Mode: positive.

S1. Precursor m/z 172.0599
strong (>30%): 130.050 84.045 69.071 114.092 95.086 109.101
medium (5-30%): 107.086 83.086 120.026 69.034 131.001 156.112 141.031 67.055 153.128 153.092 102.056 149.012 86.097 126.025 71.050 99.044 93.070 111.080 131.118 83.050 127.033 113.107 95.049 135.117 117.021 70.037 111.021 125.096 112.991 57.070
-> Composition C7H10NO4+; not identified further. RT = 1.8 min

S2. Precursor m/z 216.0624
strong (>30%): 62.061 [C2H8NO+ (loss of C3H7O5P)] 155.070 69.070 [C5H9+ (loss of H6NO6P)] 173.080 72.081 [C4H10N+ (loss of CH5O6P)] 111.117 98.984 [H4O4P+ (loss of C5H11NO2)] 111.044 173.021 [C3H10O6P+ (loss of C2H5N)] 104.107 [C5H14NO+ (loss of HO5P)] 127.112
medium (5-30%): 169.061 169.080 198.053 [C5H13NO5P+ (loss of H2O)] 109.101 70.066 [C4H8N+ (loss of CH7O6P)] 83.050 [C5H7O+ (loss of H8NO5P)] 86.097 [C5H12N+ (loss of H3O6P)] 95.086 89.060 [C4H9O2+ (loss of CH6NO4P)] 129.070 67.055 [C5H7+ (loss of H8NO6P)] 81.070 55.055 [C4H7+ (loss of CH8NO6P)] 69.034 [C4H5O+ (loss of CH10NO5P)] 85.029 [C4H5O2+ (loss of CH10NO4P)] 84.081 [C5H10N+ (loss of H5O6P)] 116.071 [C5H10NO2+ (loss of H5O4P)] 216.065 [precursor] 71.050 [C4H7O+ (loss of CH8NO5P)] 170.052 118.029 156.970 57.071 [C4H9+ (loss of CH6NO6P)] 115.039 [C5H7O3+ (loss of H8NO3P)] 126.026
-> Tentative composition C5H15NO6P+. (p = 0.78). RT = 1.9 min

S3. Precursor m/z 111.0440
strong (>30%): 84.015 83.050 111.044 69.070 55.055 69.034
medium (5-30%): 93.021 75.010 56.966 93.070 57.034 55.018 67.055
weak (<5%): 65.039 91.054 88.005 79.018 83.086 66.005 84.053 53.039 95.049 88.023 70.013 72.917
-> Composition C6H7O2+; not identified further. May be an in-source fragment. RT = 1.9 min

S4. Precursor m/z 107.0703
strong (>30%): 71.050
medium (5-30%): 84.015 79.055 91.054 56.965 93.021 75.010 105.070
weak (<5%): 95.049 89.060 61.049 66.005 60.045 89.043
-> [M+H]+ of C4H10O3; best candidate, uncertain: 1,2,4-Butanetriol, OCCC(O)CO. RT = 1.9 min

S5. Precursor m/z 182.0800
strong (>30%): 69.034 [C4H5O+ (loss of C5H7NO2)]
medium (5-30%): 136.075 [C8H10NO+ tyrosine immonium] 83.050 [C5H7O+ (loss of C4H5NO2)] 85.029 [C4H5O2+ (loss of C5H7NO)] 111.044 [C6H7O2+ (loss of C3H5NO)] 147.065 165.054 [C9H9O3+ (loss of NH3)] 99.044 [C5H7O2+ (loss of C4H5NO)] 129.054 [C6H9O3+ (loss of C3H3N)] 87.044 [C4H7O2+ (loss of C5H5NO)] 123.044 [C7H7O2+ (loss of C2H5NO)] 61.029 [C2H5O2+ (loss of C7H7NO)] 147.044 [C9H7O2+ (loss of H2O + NH3)]
weak (<5%): 119.049 [C8H7O+ (loss of CH5NO2)] 57.034 [C3H5O+ (loss of C6H7NO2)] 81.034 [C5H5O+ (loss of C4H7NO2)] 165.075 71.050 103.039 73.029 182.081 [precursor] 121.065 117.055 137.079 113.964
-> Likely Tyrosine, NC(Cc1ccc(O)cc1)C(=O)O (C9H11NO3, [M+H]+). (p = 0.88). RT = 1.9 min.
Structure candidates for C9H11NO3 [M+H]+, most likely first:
  Tyrosine, NC(Cc1ccc(O)cc1)C(=O)O (0.88)
  other (0.12)

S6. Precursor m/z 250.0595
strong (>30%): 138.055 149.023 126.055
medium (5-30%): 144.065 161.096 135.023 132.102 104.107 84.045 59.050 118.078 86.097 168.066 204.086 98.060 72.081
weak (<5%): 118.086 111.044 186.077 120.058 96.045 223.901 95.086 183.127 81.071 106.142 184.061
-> Tentative composition C7H18KNO4P+. Another ion of the same compound would help confirm this. RT = 1.9 min

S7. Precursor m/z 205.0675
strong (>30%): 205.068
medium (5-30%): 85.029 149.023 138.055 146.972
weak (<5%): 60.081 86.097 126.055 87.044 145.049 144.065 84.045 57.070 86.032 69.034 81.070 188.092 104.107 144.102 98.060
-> No annotation. RT = 1.9 min

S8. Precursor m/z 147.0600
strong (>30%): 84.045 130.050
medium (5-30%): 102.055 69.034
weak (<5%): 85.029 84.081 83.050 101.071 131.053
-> By mass alone: 84.045 C4H6NO+, 69.034 C4H5O+. Commonly read as 84.045 (glutamate or glutamine fragment), though other structures fit. RT = 1.9 min

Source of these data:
Organisms in the study include: Bacteria, Fungi
Mass spectrometer: Q Exactive Plus
Run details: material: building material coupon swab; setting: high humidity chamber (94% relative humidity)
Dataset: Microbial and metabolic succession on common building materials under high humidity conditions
